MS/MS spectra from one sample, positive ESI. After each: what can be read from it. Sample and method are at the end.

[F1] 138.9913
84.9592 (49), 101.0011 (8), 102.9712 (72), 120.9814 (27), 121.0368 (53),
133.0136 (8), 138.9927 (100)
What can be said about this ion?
Reads as calcium adduct ion (CaCH7O5+). (p = 0.79). It comes off at 1.0 min.

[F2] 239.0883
85.0652 (27) "C5H9O+", 89.0591 (18) "C4H9O2+", 121.0302 (16), 179.0703 (20) "C10H11O3+", 203.0464 (17),
221.0924 (16), 239.0906 (100) "C10H16NaO5+ precursor"
What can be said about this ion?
Ion formula probably C10H16NaO5+. (p = 0.51). It comes off at 1.1 min.

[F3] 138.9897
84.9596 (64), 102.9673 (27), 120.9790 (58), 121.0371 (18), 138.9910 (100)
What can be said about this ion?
Reads as inorganic or metal-containing ion. (p = 0.80). It comes off at 1.7 min.

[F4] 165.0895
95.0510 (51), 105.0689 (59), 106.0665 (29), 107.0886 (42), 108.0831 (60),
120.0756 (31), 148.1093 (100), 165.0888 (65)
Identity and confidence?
Ion formula probably C8H14NaO2+. This ion alone may not settle the call. Much of the strong signal is not assigned to this ion. It comes off at 1.8 min.

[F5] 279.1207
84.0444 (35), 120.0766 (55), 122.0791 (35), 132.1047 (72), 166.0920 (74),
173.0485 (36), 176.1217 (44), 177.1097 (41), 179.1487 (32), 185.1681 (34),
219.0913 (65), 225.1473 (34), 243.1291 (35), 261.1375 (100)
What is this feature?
Small ions: 84.0444 C4H6NO+. Commonly read as 84.0444 (glutamate or glutamine fragment), though other structures fit. It comes off at 2.5 min.

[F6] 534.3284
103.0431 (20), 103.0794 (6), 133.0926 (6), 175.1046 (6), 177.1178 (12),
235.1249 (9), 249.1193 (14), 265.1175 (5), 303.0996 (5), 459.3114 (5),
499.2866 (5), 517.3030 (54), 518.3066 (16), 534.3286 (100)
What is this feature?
Ion formula probably C27H44N5O6+. It comes off at 2.8 min.

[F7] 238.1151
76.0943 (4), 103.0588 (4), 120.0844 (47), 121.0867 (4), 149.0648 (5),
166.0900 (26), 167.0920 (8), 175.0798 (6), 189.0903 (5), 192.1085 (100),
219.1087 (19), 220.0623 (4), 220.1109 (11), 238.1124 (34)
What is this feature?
Ion formula probably C13H17O4+. What was isolated is the M+1 isotope of that ion. It comes off at 2.8 min.

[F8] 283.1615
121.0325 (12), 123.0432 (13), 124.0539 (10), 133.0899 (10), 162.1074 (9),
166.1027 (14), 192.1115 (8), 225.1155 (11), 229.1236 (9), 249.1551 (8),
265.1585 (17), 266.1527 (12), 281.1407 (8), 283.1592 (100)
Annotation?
No confident match or formula. It comes off at 2.8 min.

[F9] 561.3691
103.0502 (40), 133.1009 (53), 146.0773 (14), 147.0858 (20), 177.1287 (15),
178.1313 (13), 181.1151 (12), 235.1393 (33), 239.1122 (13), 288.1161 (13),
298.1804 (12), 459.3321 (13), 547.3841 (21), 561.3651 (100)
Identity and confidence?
Small ions: 133.1009 C10H13+. It comes off at 2.9 min.

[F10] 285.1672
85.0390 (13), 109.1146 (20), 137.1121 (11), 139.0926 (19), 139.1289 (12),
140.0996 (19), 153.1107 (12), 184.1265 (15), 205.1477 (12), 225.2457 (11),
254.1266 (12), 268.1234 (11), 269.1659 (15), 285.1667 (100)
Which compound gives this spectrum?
Mass differences fit CH5N to 254.1266. Small ions: 85.0390 C3H5N2O+. It comes off at 2.9 min.

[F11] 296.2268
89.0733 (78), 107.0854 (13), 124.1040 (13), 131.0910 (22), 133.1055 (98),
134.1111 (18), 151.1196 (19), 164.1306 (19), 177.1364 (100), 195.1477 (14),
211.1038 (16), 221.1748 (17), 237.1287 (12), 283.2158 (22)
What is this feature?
Not annotated. It comes off at 3.0 min.

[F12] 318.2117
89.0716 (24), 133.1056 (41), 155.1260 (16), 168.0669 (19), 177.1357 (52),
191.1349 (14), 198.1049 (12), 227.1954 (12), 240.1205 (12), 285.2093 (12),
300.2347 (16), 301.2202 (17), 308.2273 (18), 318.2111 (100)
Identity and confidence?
Small ions: 89.0716 C3H9N2O+. It comes off at 3.0 min.

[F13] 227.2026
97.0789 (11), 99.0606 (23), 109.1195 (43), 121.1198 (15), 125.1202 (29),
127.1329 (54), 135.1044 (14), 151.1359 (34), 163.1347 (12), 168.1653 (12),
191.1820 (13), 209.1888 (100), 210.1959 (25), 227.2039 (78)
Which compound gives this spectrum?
Mass differences fit 2 H2O to 191.1820. It comes off at 3.0 min.

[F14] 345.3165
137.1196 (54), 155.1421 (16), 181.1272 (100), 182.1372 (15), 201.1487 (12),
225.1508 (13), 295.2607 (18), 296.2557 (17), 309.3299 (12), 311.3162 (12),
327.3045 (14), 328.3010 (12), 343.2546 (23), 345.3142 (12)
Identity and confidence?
Mass differences fit H2O to 327.3045. It comes off at 3.3 min.

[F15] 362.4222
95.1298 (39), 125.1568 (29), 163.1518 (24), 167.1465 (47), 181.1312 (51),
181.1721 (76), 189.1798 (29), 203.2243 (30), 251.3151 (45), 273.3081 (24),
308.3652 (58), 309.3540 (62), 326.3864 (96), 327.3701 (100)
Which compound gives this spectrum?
No confident match or formula. It comes off at 3.4 min.

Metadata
Source: Homo sapiens
Mass spectrometer: maXis
Preparation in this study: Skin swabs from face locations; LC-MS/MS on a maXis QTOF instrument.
This injection: material: facial skin swab; treatment: no cleanser (washout, water only); time: end of washout, week 4
Title: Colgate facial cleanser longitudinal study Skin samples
Tags: Facial cleanser, skin, temporal
